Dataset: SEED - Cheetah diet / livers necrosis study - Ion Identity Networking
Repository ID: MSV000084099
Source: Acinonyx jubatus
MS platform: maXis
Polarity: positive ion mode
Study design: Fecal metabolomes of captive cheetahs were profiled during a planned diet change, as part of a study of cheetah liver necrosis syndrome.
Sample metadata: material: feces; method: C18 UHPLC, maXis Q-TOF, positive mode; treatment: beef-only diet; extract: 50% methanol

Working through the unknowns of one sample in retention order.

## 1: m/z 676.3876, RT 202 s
545.2933: 361 C23H41N6O9+
527.2832: 600
509.2693: 316 C22H41N2O11+
446.2242: 348 C18H32N5O8+
429.2174: 214
428.2137: 746
411.2092: 209
410.2034: 880
345.1761: 221
329.1448: 294
327.1660: 238
311.1362: 219
270.1456: 738
258.1455: 1000
252.1360: 325
240.1341: 244 C11H18N3O3+
231.1712: 332 C11H23N2O3+
213.1235: 214 C10H17N2O3+
201.1244: 218
189.0866: 226 C7H13N2O4+
173.1295: 283
159.0765: 601 C6H11N2O3+
Which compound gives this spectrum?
Best ion formula, uncertain: C29H54N7O11+. Confidence 0.69.

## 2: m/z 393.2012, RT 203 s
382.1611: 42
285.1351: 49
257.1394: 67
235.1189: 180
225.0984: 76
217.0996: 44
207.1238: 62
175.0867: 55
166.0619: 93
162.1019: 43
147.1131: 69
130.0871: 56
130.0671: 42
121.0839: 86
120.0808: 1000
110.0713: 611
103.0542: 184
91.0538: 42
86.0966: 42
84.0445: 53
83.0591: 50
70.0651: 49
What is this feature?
Small ions: 147.1131 C6H15N2O2+, 120.0808 C8H10N+, 110.0713 C5H8N3+, 103.0542 C8H7+, 84.0445 C4H6NO+. Tentative formulas, best first: C19H26N6NaO2+ (85% of fragment height).

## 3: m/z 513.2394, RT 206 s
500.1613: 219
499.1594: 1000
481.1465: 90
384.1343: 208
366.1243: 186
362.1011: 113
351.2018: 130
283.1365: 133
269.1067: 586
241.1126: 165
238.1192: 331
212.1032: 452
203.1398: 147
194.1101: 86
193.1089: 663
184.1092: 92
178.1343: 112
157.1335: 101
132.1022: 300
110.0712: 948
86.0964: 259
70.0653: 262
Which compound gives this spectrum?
Small ions: 157.1335 C8H17N2O+, 132.1022 C6H14NO2+, 110.0712 C5H8N3+, 86.0964 C5H12N+, 70.0653 C4H8N+.

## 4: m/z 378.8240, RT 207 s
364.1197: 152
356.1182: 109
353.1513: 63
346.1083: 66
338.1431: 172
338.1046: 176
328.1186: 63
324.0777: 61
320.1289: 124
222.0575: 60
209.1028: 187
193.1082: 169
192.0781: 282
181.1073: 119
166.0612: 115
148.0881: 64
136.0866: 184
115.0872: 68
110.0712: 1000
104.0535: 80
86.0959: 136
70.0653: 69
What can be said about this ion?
Small ions: 136.0866 C7H10N3+, 115.0872 C5H11N2O+, 110.0712 C5H8N3+, 86.0959 C5H12N+, 70.0653 C4H8N+.

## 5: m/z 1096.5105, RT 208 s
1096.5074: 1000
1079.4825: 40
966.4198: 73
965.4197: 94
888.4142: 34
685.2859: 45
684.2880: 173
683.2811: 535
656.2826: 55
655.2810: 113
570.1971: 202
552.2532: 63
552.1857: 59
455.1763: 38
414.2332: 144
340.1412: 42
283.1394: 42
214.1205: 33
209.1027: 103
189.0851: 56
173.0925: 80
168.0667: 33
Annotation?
Small ions: 173.0925 C7H13N2O3+.

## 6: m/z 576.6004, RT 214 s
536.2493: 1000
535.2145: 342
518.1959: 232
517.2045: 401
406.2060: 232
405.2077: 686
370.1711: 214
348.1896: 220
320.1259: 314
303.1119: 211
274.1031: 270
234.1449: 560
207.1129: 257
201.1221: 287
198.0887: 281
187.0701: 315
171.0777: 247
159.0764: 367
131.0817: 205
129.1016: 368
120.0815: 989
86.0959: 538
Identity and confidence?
Small ions: 159.0764 C6H11N2O3+, 131.0817 C5H11N2O2+, 86.0959 C5H12N+.

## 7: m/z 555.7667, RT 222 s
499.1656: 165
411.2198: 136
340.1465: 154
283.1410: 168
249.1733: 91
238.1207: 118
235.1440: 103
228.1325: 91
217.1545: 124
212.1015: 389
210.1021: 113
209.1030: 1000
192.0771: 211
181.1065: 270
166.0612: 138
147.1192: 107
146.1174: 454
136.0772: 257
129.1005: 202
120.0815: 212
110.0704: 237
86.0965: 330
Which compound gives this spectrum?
Small ions: 146.1174 C7H16NO2+, 86.0965 C5H12N+.

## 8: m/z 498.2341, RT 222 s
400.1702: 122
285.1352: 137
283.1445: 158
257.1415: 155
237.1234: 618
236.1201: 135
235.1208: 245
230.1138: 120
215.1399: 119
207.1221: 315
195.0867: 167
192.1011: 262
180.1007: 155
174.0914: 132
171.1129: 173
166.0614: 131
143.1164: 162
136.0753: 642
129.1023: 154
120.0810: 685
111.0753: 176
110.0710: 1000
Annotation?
Small ions: 171.1129 C8H15N2O2+, 129.1023 C6H13N2O+, 120.0810 C8H10N+, 110.0710 C5H8N3+.

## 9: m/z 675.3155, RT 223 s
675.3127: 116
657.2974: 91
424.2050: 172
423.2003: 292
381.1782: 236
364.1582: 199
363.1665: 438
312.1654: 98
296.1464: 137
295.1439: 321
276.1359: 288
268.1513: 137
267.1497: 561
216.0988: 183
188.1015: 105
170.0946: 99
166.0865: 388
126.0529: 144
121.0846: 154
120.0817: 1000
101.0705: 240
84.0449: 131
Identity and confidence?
Small ions: 101.0705 C4H9N2O+, 84.0449 C4H6NO+.

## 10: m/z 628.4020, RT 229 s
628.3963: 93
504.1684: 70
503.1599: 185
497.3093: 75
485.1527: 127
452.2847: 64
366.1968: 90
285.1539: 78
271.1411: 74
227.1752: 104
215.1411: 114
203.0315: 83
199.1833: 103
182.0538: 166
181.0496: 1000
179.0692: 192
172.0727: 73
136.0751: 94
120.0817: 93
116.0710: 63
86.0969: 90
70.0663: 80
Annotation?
Small ions: 116.0710 C5H10NO2+, 86.0969 C5H12N+.

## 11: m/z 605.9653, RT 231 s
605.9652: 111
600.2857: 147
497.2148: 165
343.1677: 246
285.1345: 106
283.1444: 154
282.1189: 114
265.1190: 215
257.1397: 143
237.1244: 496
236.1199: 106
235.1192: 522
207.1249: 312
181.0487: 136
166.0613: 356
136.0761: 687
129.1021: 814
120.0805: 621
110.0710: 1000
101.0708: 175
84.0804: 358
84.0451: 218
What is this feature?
Small ions: 136.0761 C8H10NO+, 129.1021 C6H13N2O+, 120.0805 C8H10N+, 110.0710 C5H8N3+, 101.0708 C4H9N2O+, 84.0804 C5H10N+.

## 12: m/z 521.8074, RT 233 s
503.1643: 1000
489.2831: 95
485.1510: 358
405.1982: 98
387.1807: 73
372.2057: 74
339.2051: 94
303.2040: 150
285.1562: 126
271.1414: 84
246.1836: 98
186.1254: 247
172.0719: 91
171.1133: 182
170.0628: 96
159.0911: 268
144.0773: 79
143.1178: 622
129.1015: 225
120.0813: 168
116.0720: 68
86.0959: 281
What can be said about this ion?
Small ions: 172.0719 C6H10N3O3+, 171.1133 C8H15N2O2+, 159.0911 C10H11N2+, 143.1178 C7H15N2O+, 120.0813 C8H10N+, 86.0959 C5H12N+.

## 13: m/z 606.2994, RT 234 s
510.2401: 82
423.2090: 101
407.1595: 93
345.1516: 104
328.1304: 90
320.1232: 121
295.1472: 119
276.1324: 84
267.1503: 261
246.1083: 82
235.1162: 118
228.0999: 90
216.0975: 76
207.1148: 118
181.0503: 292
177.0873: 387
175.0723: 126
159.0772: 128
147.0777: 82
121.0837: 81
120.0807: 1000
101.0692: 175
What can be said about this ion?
Small ions: 120.0807 C8H10N+.

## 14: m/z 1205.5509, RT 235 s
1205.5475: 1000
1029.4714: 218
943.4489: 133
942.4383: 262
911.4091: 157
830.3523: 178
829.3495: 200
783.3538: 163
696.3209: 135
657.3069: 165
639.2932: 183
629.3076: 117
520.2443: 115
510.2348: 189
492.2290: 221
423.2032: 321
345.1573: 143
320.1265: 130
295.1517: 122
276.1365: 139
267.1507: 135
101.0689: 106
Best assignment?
Unknown.

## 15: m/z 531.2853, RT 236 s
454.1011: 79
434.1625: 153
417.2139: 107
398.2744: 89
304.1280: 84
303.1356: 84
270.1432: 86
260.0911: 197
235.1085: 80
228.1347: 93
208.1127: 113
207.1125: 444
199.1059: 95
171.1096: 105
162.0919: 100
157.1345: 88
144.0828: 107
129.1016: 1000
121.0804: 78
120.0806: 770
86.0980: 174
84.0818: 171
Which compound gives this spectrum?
Small ions: 120.0806 C8H10N+.
